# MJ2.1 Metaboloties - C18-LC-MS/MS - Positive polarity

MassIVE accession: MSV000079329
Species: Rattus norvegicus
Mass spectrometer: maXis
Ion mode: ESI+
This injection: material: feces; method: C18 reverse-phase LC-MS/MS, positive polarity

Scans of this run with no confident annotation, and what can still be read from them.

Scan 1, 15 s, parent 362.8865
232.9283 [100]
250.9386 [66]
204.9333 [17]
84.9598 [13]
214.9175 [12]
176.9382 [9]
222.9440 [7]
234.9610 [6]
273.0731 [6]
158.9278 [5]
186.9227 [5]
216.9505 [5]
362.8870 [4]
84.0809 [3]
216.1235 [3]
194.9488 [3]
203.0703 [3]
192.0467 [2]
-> Reads as inorganic or metal-containing ion.

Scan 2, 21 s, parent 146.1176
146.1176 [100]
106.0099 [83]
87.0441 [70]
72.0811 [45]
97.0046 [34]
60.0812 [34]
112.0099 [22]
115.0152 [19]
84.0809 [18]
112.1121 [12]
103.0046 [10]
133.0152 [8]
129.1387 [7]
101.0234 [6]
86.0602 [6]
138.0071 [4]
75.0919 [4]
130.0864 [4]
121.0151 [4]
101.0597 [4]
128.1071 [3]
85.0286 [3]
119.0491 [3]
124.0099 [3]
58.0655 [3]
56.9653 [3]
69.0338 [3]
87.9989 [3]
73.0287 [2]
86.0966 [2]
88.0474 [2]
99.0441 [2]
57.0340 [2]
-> The ion is C7H16NO2+.

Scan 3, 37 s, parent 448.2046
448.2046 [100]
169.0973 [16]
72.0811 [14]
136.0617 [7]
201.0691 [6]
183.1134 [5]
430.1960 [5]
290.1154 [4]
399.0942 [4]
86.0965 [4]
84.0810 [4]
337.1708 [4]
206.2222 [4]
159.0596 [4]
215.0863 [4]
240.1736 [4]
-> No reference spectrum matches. No confident formula. Low-mass fragments fit 169.0973 C8H13N2O2+, 136.0617 C5H6N5+, 86.0965 C5H12N+, 84.0810 C5H10N+, 72.0811 C4H10N+. Commonly read as 136.0617 (protonated adenine), 86.0965 (leucine or isoleucine immonium), 84.0810 (lysine or pipecolate immonium), though other structures fit.

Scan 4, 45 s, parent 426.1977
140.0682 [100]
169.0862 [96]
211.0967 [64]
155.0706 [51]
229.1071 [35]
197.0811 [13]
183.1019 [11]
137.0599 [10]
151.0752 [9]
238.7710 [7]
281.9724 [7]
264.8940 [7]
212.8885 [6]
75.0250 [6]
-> Likely formula C17H28O11 ([M+NH4]+, ion C17H32NO11+).
Peak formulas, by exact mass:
  137.0599 = C8H9O2+
  151.0752 = C9H11O2+
  155.0706 = C8H11O3+
  169.0862 = C9H13O3+
  183.1019 = C10H15O3+
  197.0811 = C10H13O4+
  211.0967 = C11H15O4+
  229.1071 = C11H17O5+

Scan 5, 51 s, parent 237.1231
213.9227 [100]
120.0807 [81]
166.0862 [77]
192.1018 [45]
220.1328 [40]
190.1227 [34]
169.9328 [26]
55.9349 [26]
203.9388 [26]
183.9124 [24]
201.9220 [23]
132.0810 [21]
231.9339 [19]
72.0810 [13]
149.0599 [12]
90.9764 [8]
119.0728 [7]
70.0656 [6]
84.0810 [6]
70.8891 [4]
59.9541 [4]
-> Likely formula C12H16N2O3 ([M+H]+, ion C12H17N2O3+).

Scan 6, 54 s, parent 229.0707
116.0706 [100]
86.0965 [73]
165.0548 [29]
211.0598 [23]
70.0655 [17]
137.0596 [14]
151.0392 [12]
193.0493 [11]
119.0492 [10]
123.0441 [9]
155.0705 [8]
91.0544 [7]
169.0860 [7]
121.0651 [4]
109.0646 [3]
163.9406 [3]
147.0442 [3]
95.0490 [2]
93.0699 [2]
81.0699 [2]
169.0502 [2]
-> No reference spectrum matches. No confident formula. Losses from the precursor: H2O to 211.0598, 2 H2O to 193.0493, CH2O2 + H2O to 165.0548. Low-mass fragments fit 155.0705 C8H11O3+, 123.0441 C7H7O2+, 91.0544 C7H7+, 70.0655 C4H8N+. Commonly read as 70.0655 (proline immonium), though other structures fit.

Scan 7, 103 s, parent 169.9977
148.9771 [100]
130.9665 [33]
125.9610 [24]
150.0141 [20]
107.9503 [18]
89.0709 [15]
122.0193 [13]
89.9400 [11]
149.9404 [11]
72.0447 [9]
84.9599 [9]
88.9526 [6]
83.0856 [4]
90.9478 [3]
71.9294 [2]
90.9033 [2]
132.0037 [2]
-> Reads as inorganic or metal-containing ion.

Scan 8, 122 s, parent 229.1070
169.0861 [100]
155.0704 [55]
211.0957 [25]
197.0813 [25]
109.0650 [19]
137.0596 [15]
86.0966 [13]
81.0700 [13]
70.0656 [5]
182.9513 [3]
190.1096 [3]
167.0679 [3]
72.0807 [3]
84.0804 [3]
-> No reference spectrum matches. No confident formula. Losses from the precursor: H2O to 211.0957, CH4O to 197.0813, C2H4O2 to 169.0861. Low-mass fragments fit 155.0704 C8H11O3+, 109.0650 C7H9O+, 86.0966 C5H12N+, 81.0700 C6H9+.
